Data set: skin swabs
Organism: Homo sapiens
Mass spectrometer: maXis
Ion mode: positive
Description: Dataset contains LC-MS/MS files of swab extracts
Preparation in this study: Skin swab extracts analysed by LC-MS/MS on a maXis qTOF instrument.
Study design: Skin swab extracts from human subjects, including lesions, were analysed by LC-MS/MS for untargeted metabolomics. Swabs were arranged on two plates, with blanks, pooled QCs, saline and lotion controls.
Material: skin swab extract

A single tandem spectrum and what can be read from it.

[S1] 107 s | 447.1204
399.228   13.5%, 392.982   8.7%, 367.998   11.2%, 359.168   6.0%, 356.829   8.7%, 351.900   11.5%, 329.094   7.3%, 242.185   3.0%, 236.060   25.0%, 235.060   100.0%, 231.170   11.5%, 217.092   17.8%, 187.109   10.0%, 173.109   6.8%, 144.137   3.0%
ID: Tentative formulas, best first: C21H23N2O7S+ 0.08.
